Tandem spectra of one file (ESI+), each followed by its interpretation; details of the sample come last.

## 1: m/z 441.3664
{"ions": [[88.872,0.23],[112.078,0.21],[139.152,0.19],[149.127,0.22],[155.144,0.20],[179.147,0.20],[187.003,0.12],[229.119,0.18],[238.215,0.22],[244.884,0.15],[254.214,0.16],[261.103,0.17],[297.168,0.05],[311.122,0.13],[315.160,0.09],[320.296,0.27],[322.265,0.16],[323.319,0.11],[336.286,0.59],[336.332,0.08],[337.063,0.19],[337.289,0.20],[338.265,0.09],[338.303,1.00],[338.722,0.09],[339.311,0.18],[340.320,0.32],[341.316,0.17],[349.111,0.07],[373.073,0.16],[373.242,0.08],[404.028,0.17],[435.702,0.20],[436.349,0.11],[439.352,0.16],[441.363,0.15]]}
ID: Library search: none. No formula scored well. Fragments with one fitting formula: 155.144 C10H19O+, 149.127 C6H17N2O2+. tR 5.3 min.

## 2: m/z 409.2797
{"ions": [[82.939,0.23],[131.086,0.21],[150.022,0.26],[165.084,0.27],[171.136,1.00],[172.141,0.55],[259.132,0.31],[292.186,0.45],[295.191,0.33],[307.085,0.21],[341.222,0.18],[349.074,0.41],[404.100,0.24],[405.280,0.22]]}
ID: Composition C20H41O8+; not identified further. A better scan would help confirm this. Some main peaks are unassigned, so the spectrum may be mixed. tR 5.1 min.

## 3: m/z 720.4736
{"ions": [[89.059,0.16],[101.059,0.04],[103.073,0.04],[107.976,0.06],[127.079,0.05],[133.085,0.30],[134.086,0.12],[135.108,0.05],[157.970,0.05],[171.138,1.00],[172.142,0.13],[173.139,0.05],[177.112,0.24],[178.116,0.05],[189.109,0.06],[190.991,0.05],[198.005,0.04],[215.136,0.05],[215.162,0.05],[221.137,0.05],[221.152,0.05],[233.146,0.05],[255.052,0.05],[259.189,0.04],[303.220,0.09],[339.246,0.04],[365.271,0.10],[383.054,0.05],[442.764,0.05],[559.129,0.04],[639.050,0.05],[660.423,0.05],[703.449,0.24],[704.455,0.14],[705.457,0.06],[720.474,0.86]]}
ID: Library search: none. No formula scored well. Mass differences fit NH3 to 703.449. Fragments with one fitting formula: 89.059 C4H9O2+. Possible markers: 89.059 (polyethylene glycol unit). tR 4.9 min.

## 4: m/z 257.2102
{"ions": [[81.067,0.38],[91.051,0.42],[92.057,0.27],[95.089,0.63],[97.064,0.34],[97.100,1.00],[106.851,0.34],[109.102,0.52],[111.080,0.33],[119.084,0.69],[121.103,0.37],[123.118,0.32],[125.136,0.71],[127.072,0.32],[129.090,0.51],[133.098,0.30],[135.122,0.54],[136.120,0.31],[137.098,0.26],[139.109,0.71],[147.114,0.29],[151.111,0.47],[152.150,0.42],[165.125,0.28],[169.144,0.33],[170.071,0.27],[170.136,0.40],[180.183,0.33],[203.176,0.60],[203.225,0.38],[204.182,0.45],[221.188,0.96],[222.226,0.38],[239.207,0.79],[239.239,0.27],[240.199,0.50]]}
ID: Ion formula probably C15H29O3+. A better scan would help confirm this. Some main peaks are unassigned, so the spectrum may be mixed. tR 5.3 min.

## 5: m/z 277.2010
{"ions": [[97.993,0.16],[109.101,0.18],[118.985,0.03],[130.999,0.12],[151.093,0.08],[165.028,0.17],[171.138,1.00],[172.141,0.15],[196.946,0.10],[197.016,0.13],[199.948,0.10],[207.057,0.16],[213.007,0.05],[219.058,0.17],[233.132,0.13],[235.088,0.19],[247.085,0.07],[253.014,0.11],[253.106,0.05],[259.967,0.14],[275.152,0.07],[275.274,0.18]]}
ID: Ion formula probably C14H29O5+. Another ion of the same compound would help confirm this. Some main peaks are unassigned, so the spectrum may be mixed. tR 5.0 min.

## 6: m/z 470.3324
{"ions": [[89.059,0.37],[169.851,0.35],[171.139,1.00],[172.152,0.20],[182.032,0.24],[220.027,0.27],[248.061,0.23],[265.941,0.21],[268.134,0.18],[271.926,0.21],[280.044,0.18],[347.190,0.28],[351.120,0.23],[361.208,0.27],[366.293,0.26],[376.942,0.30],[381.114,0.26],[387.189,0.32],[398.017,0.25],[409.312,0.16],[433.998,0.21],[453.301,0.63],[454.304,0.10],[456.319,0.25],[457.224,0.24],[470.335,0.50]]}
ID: Composition C22H48NO9+; not identified further. A better scan would help confirm this. Some main peaks are unassigned, so the spectrum may be mixed. tR 5.1 min.

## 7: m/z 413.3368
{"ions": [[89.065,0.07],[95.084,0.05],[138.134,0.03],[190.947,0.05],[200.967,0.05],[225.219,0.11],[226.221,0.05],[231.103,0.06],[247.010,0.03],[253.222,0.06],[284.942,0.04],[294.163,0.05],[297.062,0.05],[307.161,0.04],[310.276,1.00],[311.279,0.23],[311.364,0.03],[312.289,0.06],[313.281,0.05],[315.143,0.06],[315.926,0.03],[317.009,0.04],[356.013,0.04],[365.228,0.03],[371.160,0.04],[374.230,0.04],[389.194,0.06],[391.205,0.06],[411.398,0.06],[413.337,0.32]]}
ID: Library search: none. Tentative formulas, best first: C23H45N2O4+ (score 0.09, explains 34%). tR 5.3 min.

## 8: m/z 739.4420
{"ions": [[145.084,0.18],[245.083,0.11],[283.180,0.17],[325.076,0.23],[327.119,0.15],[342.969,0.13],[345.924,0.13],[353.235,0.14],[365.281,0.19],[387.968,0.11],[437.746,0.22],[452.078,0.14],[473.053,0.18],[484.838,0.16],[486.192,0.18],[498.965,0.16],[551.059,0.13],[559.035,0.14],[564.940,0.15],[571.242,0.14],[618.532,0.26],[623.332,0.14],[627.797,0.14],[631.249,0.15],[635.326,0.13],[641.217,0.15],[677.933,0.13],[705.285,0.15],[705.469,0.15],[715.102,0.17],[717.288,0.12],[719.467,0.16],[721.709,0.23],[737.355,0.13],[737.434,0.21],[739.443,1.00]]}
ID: Ion formula probably C34H68NaO15+. Another ion of the same compound would help confirm this. Some main peaks are unassigned, so the spectrum may be mixed. tR 5.2 min.

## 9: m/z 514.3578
{"ions": [[80.947,0.03],[89.059,0.06,"C4H9O2+"],[127.122,0.04],[133.084,0.08],[134.089,0.03],[155.863,0.04],[161.076,0.04],[171.138,1.00,"C10H19O2+"],[172.142,0.15],[173.145,0.03],[177.120,0.04],[183.168,0.04],[185.146,0.04],[199.167,0.04],[215.165,0.04],[243.065,0.05],[259.218,0.04],[264.869,0.04],[265.160,0.05,"C19H21O+"],[277.174,0.03],[303.230,0.05],[326.081,0.04],[327.202,0.04],[337.169,0.04],[353.149,0.04],[354.248,0.04,"C16H36NO7+ (loss of C8H16O3)"],[355.087,0.04],[366.251,0.04],[421.675,0.04],[491.211,0.03],[493.244,0.04],[495.295,0.04],[497.332,0.22,"C24H49O10+ (loss of NH3)"],[498.326,0.08,"C23H48NO10+ (loss of CH4)"],[512.218,0.04],[514.360,0.36,"C24H52NO10+ (precursor)"]]}
ID: Ion formula probably C24H52NO10+. The call may need more than this one scan. (p = 0.53). tR 5.1 min.
Structure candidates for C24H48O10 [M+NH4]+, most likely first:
- CCCCCCCC(=O)OCCOCCOCCOCCOCCOCCOCCOCCO, p=0.26
- not listed, p=0.74

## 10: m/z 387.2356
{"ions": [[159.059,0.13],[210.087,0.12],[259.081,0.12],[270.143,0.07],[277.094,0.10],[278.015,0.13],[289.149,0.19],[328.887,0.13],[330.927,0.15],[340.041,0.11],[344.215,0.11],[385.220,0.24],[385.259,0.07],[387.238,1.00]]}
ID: Composition C18H36NaO7+; not identified further. Another ion of the same compound would help confirm this. tR 5.1 min.

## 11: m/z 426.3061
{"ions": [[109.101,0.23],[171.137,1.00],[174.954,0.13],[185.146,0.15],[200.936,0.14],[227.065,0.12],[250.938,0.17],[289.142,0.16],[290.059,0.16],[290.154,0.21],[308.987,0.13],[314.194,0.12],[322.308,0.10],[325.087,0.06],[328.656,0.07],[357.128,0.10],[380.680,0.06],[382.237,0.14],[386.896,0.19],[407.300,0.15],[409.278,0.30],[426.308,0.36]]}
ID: Composition C20H44NO8+; not identified further. A better scan would help confirm this. tR 5.1 min.

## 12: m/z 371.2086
{"ions": [[82.078,0.12],[89.059,0.14,"C4H9O2+"],[103.053,0.08,"C8H7+"],[107.069,0.11,"C4H11O3+"],[124.988,0.09],[133.086,0.50,"C6H13O3+"],[141.162,0.13],[142.939,0.13],[151.098,0.43],[152.098,0.12],[167.180,0.11,"C12H23+"],[185.191,0.14,"C12H25O+ (loss of C4H10O6S)"],[199.170,0.09,"C12H23O2+ (loss of C4H12O5S)"],[229.209,0.08],[230.212,0.09],[247.207,0.13,"C14H31OS+ (loss of C2H4O6)"],[268.256,0.09],[291.251,1.00,"C16H35O4+ (loss of SO3)"],[291.353,0.03],[292.255,0.07],[293.250,0.05],[311.219,0.08],[363.300,0.05],[369.323,0.09]]}
ID: Ion C16H35O7S+, likely [M+H]+ of C16H34O7S; structure open. A better scan would help confirm this. (p = 0.76). tR 5.3 min.
Structure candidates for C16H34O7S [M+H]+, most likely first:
- 2-[2-(2-decoxyethoxy)ethoxy]ethyl hydrogen sulfate, CCCCCCCCCCOCCOCCOCCOS(=O)(=O)O, p=0.39
- not listed, p=0.61

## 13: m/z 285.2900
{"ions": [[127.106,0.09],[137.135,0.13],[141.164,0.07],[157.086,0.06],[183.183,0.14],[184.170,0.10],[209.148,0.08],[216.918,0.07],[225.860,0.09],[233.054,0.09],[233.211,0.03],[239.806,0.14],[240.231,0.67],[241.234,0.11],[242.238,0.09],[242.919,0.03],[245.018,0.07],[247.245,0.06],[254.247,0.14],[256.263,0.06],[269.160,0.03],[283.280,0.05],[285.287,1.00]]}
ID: Composition C17H37N2O+; not identified further. A better scan would help confirm this. tR 5.3 min.

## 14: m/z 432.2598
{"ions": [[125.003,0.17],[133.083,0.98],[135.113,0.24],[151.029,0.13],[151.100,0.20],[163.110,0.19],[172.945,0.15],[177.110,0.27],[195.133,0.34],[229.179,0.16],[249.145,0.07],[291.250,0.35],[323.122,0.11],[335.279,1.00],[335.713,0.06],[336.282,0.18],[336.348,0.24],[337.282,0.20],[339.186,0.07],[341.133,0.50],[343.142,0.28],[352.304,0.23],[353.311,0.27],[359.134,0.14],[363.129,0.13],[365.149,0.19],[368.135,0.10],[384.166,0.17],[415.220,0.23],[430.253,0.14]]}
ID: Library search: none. No formula scored well. Mass differences fit SO3 to 352.304, C8H13NO5 to 229.179. tR 5.4 min.

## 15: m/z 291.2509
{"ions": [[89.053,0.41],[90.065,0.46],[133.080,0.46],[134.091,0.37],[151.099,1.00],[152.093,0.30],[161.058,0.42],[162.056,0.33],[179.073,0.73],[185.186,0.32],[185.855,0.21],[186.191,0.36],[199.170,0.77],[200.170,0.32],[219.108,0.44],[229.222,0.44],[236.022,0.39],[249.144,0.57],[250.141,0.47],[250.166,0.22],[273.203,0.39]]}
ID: Ion formula probably C16H35O4+. A better scan would help confirm this. Some main peaks are unassigned, so the spectrum may be mixed. tR 5.3 min.

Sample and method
Organism listed for the study: Homo sapiens
Acquired on: maXis
Sample: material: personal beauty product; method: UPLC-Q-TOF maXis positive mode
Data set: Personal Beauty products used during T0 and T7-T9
